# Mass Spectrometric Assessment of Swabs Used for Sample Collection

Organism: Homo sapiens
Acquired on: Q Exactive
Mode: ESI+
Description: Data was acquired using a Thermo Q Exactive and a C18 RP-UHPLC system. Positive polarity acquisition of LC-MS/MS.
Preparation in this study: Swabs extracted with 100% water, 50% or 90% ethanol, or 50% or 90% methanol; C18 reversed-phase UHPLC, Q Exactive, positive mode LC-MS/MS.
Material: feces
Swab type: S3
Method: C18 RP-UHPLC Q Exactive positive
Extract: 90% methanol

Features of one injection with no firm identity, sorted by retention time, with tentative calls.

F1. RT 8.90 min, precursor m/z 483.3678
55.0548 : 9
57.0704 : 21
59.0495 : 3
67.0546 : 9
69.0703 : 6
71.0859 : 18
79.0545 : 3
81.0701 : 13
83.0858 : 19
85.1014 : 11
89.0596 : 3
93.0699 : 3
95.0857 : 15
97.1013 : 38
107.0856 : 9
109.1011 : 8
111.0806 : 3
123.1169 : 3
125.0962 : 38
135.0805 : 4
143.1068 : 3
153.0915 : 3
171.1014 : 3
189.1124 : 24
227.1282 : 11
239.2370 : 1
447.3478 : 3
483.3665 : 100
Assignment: Best ion formula, uncertain: C28H51O6+. This scan alone may not settle the call. Estimated probability 0.71.
Fragment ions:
- m/z 483.3665 C28H51O6+ precursor
- m/z 447.3478 C28H47O4+ (2 H2O lost)
- m/z 227.1282 C12H19O4+
- m/z 189.1124 C9H17O4+
- m/z 171.1014 C9H15O3+
- m/z 153.0915 C9H13O2+
- m/z 143.1068 C8H15O2+
- m/z 135.0805 C9H11O+
- m/z 123.1169 C9H15+
- m/z 111.0806 C7H11O+
- m/z 109.1011 C8H13+
- m/z 107.0856 C8H11+
- m/z 97.1013 C7H13+
- m/z 95.0857 C7H11+
- m/z 93.0699 C7H9+
- m/z 85.1014 C6H13+
- m/z 83.0858 C6H11+
- m/z 81.0701 C6H9+
- m/z 79.0545 C6H7+
- m/z 71.0859 C5H11+
- m/z 69.0703 C5H9+
- m/z 67.0546 C5H7+
- m/z 59.0495 C3H7O+
- m/z 57.0704 C4H9+
- m/z 55.0548 C4H7+

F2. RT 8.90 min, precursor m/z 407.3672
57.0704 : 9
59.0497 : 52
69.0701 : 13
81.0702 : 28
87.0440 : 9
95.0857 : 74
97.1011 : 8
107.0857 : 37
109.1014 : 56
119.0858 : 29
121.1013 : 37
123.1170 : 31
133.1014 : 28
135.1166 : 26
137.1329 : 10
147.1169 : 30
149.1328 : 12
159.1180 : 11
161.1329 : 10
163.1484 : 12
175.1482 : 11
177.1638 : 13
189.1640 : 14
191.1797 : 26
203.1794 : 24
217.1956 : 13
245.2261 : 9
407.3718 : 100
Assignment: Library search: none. No confident formula. Small ions: 163.1484 C12H19+, 161.1329 C12H17+, 149.1328 C11H17+, 147.1169 C11H15+, 137.1329 C10H17+, 135.1166 C10H15+, 123.1170 C9H15+, 119.0858 C9H11+, 109.1014 C8H13+, 107.0857 C8H11+, 97.1011 C7H13+, 95.0857 C7H11+, 87.0440 C4H7O2+, 81.0702 C6H9+, 69.0701 C5H9+, 59.0497 C3H7O+, 57.0704 C4H9+.

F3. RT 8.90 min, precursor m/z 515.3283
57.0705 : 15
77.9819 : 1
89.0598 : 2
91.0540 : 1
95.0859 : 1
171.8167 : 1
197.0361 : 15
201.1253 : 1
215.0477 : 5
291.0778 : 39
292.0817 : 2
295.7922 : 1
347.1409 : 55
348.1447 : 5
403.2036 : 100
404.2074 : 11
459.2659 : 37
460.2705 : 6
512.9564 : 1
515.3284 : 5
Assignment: Ion C31H48O4P+, likely [M+H]+ of C31H47O4P; structure open. Estimated probability 0.82.
Fragment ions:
- m/z 515.3284 C31H48O4P+ precursor
- m/z 459.2659 C27H40O4P+ (C4H8 lost)
- m/z 403.2036 C23H32O4P+ (C8H16 lost)
- m/z 347.1409 C19H24O4P+ (C12H24 lost)
- m/z 291.0778 C15H16O4P+
- m/z 215.0477 C9H12O4P+
- m/z 197.0361 C9H10O3P+
- m/z 57.0705 C4H9+

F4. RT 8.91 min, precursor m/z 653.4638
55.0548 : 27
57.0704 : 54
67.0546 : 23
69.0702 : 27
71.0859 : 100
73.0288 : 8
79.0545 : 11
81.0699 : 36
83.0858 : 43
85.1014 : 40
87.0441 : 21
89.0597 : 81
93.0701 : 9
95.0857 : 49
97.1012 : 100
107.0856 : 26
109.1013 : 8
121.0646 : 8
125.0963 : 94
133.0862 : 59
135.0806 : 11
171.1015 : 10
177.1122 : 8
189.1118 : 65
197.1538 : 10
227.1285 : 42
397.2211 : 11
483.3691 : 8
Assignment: Best ion formula, uncertain: C37H65O9+. Estimated probability 0.77.
Fragment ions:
- m/z 483.3691 C28H51O6+ (C9H14O3 lost)
- m/z 397.2211 C21H33O7+
- m/z 227.1285 C12H19O4+
- m/z 197.1538 C12H21O2+
- m/z 189.1118 C9H17O4+
- m/z 171.1015 C9H15O3+
- m/z 135.0806 C9H11O+
- m/z 121.0646 C8H9O+
- m/z 109.1013 C8H13+
- m/z 107.0856 C8H11+
- m/z 97.1012 C7H13+
- m/z 95.0857 C7H11+
- m/z 93.0701 C7H9+
- m/z 87.0441 C4H7O2+
- m/z 85.1014 C6H13+
- m/z 83.0858 C6H11+
- m/z 81.0699 C6H9+
- m/z 79.0545 C6H7+
- m/z 73.0288 C3H5O2+
- m/z 71.0859 C5H11+
- m/z 69.0702 C5H9+
- m/z 67.0546 C5H7+
- m/z 57.0704 C4H9+
- m/z 55.0548 C4H7+

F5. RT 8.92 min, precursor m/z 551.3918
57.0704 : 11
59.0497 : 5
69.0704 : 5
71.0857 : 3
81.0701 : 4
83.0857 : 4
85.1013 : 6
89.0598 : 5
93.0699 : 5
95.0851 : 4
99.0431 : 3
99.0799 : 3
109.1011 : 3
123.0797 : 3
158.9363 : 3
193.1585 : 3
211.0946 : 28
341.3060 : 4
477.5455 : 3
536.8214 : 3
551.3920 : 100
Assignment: Best ion formula, uncertain: C30H56NaO7+.
Fragment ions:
- m/z 551.3920 C30H56NaO7+ precursor
- m/z 341.3060 C21H41O3+
- m/z 211.0946 C9H16NaO4+
- m/z 193.1585 C13H21O+
- m/z 123.0797 C8H11O+
- m/z 109.1011 C8H13+
- m/z 99.0799 C6H11O+
- m/z 95.0851 C7H11+
- m/z 93.0699 C7H9+
- m/z 85.1013 C6H13+
- m/z 83.0857 C6H11+
- m/z 81.0701 C6H9+
- m/z 71.0857 C5H11+
- m/z 69.0704 C5H9+
- m/z 59.0497 C3H7O+
- m/z 57.0704 C4H9+

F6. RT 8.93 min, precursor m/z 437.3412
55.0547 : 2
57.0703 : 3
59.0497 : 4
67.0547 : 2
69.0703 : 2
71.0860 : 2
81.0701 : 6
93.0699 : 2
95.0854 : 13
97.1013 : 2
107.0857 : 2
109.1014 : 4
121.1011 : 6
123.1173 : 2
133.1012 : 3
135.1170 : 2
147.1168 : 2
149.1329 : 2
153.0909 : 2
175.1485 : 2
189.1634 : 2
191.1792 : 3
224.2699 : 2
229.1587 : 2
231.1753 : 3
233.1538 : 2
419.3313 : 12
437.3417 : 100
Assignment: Best ion formula, uncertain: C30H45O2+. This scan alone may not settle the call. Estimated probability 0.86.
Fragment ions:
- m/z 437.3417 C30H45O2+ precursor
- m/z 419.3313 C30H43O+ (H2O lost)
- m/z 233.1538 C15H21O2+
- m/z 231.1753 C16H23O+
- m/z 229.1587 C16H21O+
- m/z 191.1792 C14H23+
- m/z 189.1634 C14H21+
- m/z 175.1485 C13H19+
- m/z 153.0909 C9H13O2+
- m/z 149.1329 C11H17+
- m/z 147.1168 C11H15+
- m/z 135.1170 C10H15+
- m/z 123.1173 C9H15+
- m/z 109.1014 C8H13+
- m/z 107.0857 C8H11+
- m/z 97.1013 C7H13+
- m/z 95.0854 C7H11+
- m/z 93.0699 C7H9+
- m/z 81.0701 C6H9+
- m/z 71.0860 C5H11+
- m/z 69.0703 C5H9+
- m/z 67.0547 C5H7+
- m/z 59.0497 C3H7O+
- m/z 57.0703 C4H9+
- m/z 55.0547 C4H7+

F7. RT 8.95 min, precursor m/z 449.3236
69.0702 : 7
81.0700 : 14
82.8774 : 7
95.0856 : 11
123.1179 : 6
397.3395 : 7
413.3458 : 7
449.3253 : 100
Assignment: Best ion formula, uncertain: C25H46NaO5+.
Fragment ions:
- m/z 449.3253 C25H46NaO5+ precursor
- m/z 123.1179 C9H15+
- m/z 95.0856 C7H11+
- m/z 81.0700 C6H9+
- m/z 69.0702 C5H9+

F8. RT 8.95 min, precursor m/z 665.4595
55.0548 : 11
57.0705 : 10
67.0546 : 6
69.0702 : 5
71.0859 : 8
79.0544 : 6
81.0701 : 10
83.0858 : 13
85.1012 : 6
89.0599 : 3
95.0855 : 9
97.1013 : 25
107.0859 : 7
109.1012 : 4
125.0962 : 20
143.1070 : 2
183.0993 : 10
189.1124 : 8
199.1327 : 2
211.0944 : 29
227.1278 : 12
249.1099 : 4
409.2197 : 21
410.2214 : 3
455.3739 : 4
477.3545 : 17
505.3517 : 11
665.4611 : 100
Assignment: Best ion formula, uncertain: C36H66NaO9+.
Fragment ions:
- m/z 665.4611 C36H66NaO9+ precursor
- m/z 505.3517 C28H50NaO6+ (C8H16O3 lost)
- m/z 477.3545 C27H50NaO5+ (C9H16O4 lost)
- m/z 455.3739 C27H51O5+
- m/z 409.2197 C20H34NaO7+
- m/z 249.1099 C12H18NaO4+
- m/z 227.1278 C12H19O4+
- m/z 211.0944 C9H16NaO4+
- m/z 199.1327 C11H19O3+
- m/z 189.1124 C9H17O4+
- m/z 183.0993 C8H16NaO3+
- m/z 143.1070 C8H15O2+
- m/z 109.1012 C8H13+
- m/z 107.0859 C8H11+
- m/z 97.1013 C7H13+
- m/z 95.0855 C7H11+
- m/z 85.1012 C6H13+
- m/z 83.0858 C6H11+
- m/z 81.0701 C6H9+
- m/z 79.0544 C6H7+
- m/z 71.0859 C5H11+
- m/z 69.0702 C5H9+
- m/z 67.0546 C5H7+
- m/z 57.0705 C4H9+
- m/z 55.0548 C4H7+

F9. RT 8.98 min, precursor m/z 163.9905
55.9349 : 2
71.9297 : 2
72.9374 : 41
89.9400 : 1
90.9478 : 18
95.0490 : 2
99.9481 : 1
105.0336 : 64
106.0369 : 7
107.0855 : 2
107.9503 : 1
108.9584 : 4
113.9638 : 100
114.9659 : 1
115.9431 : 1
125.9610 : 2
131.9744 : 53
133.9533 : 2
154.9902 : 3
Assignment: Reads as inorganic or metal-containing ion. Estimated probability 0.80.

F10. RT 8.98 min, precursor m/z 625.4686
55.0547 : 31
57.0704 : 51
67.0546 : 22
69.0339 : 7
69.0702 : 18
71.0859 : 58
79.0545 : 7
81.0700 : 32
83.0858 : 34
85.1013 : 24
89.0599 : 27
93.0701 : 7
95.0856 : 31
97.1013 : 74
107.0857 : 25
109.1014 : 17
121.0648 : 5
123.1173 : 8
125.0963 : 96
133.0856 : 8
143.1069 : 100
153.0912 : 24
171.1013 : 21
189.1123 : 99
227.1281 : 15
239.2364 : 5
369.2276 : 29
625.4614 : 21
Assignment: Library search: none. Ranked ion formulas (unconfirmed): C36H65O8+, score 0.52. The first would be C36H64O8 as [M+H]+. Under C36H65O8+: fragment formulas: 369.2276 C20H33O6+, 239.2364 C16H31O+, 227.1281 C12H19O4+, 189.1123 C9H17O4+, 171.1013 C9H15O3+, 153.0912 C9H13O2+, 143.1069 C8H15O2+, 123.1173 C9H15+, 121.0648 C8H9O+, 109.1014 C8H13+, 107.0857 C8H11+, 97.1013 C7H13+, 95.0856 C7H11+, 93.0701 C7H9+, 85.1013 C6H13+, 83.0858 C6H11+, 81.0700 C6H9+, 79.0545 C6H7+, 71.0859 C5H11+, 69.0702 C5H9+, 69.0339 C4H5O+, 67.0546 C5H7+, 57.0704 C4H9+, 55.0547 C4H7+.

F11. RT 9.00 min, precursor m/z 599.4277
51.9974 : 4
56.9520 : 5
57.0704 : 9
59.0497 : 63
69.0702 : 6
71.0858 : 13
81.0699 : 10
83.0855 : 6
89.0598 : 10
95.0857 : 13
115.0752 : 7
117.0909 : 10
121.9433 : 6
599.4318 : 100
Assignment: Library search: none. Ranked ion formulas (unconfirmed): C30H64O9P+, score 0.50; C35H60NaO6+, score 0.12; C37H59O6+, score 0.09. Small ions: 117.0909 C6H13O2+, 115.0752 C6H11O2+, 95.0857 C7H11+, 89.0598 C4H9O2+, 83.0855 C6H11+, 81.0699 C6H9+, 71.0858 C5H11+, 69.0702 C5H9+, 59.0497 C3H7O+, 57.0704 C4H9+.

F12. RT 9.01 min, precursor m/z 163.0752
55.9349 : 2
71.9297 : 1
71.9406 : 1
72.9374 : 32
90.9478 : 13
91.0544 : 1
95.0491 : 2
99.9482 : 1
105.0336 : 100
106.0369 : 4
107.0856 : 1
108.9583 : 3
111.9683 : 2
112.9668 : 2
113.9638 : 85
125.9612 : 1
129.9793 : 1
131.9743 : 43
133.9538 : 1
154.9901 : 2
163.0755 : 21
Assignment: Composition C10H11O2+; not identified further. Some main peaks are unassigned, so the spectrum may be mixed.

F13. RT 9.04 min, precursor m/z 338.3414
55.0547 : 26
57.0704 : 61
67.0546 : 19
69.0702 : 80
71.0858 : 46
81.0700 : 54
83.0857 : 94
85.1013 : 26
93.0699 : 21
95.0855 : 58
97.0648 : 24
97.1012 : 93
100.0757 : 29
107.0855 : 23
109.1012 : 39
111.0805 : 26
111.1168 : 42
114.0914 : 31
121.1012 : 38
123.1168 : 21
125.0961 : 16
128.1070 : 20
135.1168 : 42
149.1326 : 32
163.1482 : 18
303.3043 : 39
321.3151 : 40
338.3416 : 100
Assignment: Ion C22H44NO+, likely [M+H]+ of C22H43NO; structure open. Class: Fatty Acyls. Estimated probability 0.96.
Fragment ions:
- m/z 338.3416 C22H44NO+ precursor
- m/z 321.3151 C22H41O+ (NH3 lost)
- m/z 303.3043 C22H39+ (H2O + NH3 lost)
- m/z 163.1482 C12H19+ (C10H25NO lost)
- m/z 149.1326 C11H17+ (C11H27NO lost)
- m/z 135.1168 C10H15+
- m/z 128.1070 C7H14NO+
- m/z 123.1168 C9H15+
- m/z 114.0914 C6H12NO+
- m/z 111.1168 C8H15+
- m/z 111.0805 C7H11O+
- m/z 109.1012 C8H13+
- m/z 107.0855 C8H11+
- m/z 100.0757 C5H10NO+
- m/z 97.1012 C7H13+
- m/z 97.0648 C6H9O+
- m/z 95.0855 C7H11+
- m/z 93.0699 C7H9+
- m/z 85.1013 C6H13+
- m/z 83.0857 C6H11+
- m/z 81.0700 C6H9+
- m/z 71.0858 C5H11+
- m/z 69.0702 C5H9+
- m/z 67.0546 C5H7+
- m/z 57.0704 C4H9+
- m/z 55.0547 C4H7+

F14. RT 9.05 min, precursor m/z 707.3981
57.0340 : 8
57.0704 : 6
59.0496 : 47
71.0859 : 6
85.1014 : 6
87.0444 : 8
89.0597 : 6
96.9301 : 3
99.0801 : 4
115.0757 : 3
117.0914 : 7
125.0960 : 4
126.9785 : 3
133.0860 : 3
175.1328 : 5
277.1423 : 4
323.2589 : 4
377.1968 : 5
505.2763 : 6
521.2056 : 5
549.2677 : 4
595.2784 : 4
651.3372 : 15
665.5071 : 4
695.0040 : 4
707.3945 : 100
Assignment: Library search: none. Ranked ion formulas (unconfirmed): C31H64O15P+, score 0.69; C36H60NaO12+, score 0.26. The first would be C31H63O15P as [M+H]+. Under C31H64O15P+: assigned ions: 651.3372 C27H56O15P+, 549.2677 C22H46O13P+, 505.2763 C21H46O11P+, 377.1968 C21H29O6+, 323.2589 C20H35O3+, 175.1328 C9H19O3+, 126.9785 CH4O5P+, 117.0914 C6H13O2+, 115.0757 C6H11O2+, 99.0801 C6H11O+, 89.0597 C4H9O2+, 87.0444 C4H7O2+, 85.1014 C6H13+, 71.0859 C5H11+, 59.0496 C3H7O+, 57.0704 C4H9+, 57.0340 C3H5O+. Precursor loses C4H8 to 651.3372.

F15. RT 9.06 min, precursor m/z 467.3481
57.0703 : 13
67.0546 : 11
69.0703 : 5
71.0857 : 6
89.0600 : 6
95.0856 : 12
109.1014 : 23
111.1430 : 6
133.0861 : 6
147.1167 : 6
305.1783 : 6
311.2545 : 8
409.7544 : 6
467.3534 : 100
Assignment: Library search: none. No confident formula. Small ions: 147.1167 C11H15+, 109.1014 C8H13+, 95.0856 C7H11+, 89.0600 C4H9O2+, 71.0857 C5H11+, 69.0703 C5H9+, 67.0546 C5H7+, 57.0703 C4H9+.

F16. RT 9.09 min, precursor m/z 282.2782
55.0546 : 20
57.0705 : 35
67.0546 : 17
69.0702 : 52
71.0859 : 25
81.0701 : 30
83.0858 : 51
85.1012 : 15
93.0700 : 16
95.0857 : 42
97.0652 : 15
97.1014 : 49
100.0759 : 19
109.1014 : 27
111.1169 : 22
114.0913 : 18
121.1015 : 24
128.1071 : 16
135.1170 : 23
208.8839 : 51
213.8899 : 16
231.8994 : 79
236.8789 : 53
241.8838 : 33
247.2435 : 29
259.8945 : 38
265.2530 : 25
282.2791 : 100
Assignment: Best ion formula, uncertain: C18H36NO+. Estimated probability 0.80.
Fragment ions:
- m/z 282.2791 C18H36NO+ precursor
- m/z 265.2530 C18H33O+ (NH3 lost)
- m/z 135.1170 C10H15+ (C8H21NO lost)
- m/z 128.1071 C7H14NO+ (C11H22 lost)
- m/z 114.0913 C6H12NO+ (C12H24 lost)
- m/z 111.1169 C8H15+ (C10H21NO lost)
- m/z 109.1014 C8H13+ (C10H23NO lost)
- m/z 100.0759 C5H10NO+ (C13H26 lost)
- m/z 97.1014 C7H13+ (C11H23NO lost)
- m/z 97.0652 C6H9O+ (C12H27N lost)
- m/z 95.0857 C7H11+ (C11H25NO lost)
- m/z 93.0700 C7H9+ (C11H27NO lost)
- m/z 85.1012 C6H13+ (C12H23NO lost)
- m/z 83.0858 C6H11+ (C12H25NO lost)
- m/z 81.0701 C6H9+
- m/z 71.0859 C5H11+
- m/z 69.0702 C5H9+
- m/z 67.0546 C5H7+
- m/z 57.0705 C4H9+
- m/z 55.0546 C4H7+

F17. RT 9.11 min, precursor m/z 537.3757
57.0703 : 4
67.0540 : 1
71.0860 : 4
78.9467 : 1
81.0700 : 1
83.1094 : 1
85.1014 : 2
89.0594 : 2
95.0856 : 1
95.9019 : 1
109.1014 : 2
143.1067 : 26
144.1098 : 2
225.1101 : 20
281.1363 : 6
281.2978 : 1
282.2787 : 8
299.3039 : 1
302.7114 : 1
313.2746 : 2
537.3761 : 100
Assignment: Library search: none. No confident formula. Small ions: 143.1067 C8H15O2+, 109.1014 C8H13+, 95.0856 C7H11+, 89.0594 C4H9O2+, 85.1014 C6H13+, 71.0860 C5H11+, 57.0703 C4H9+.

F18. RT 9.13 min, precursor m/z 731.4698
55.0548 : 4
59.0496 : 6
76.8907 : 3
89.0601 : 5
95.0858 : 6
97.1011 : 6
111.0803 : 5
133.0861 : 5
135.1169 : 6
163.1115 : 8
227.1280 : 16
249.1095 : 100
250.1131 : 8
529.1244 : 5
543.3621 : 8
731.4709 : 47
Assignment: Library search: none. No confident formula. Small ions: 135.1169 C10H15+, 97.1011 C7H13+, 95.0858 C7H11+, 59.0496 C3H7O+.

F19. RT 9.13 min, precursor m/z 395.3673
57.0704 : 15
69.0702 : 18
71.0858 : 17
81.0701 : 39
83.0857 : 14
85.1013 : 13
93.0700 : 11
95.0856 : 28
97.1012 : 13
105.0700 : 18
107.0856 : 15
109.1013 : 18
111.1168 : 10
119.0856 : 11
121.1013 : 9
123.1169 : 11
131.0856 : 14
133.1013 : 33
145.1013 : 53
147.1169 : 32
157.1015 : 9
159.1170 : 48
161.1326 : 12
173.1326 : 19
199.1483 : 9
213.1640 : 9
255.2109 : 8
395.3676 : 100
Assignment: Ion C29H47+, likely [M+H-2H2O]+ of C29H50O2; structure open. Class: Steroids and steroid derivatives. Estimated probability 0.86.
Fragment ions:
- m/z 395.3676 C29H47+ precursor
- m/z 255.2109 C19H27+ (C10H20 lost)
- m/z 213.1640 C16H21+ (C13H26 lost)
- m/z 199.1483 C15H19+ (C14H28 lost)
- m/z 173.1326 C13H17+
- m/z 161.1326 C12H17+
- m/z 159.1170 C12H15+
- m/z 157.1015 C12H13+
- m/z 147.1169 C11H15+
- m/z 145.1013 C11H13+
- m/z 131.0856 C10H11+
- m/z 123.1169 C9H15+
- m/z 119.0856 C9H11+
- m/z 111.1168 C8H15+
- m/z 109.1013 C8H13+
- m/z 107.0856 C8H11+
- m/z 105.0700 C8H9+
- m/z 97.1012 C7H13+
- m/z 95.0856 C7H11+
- m/z 93.0700 C7H9+
- m/z 85.1013 C6H13+
- m/z 83.0857 C6H11+
- m/z 81.0701 C6H9+
- m/z 71.0858 C5H11+
- m/z 69.0702 C5H9+
- m/z 57.0704 C4H9+
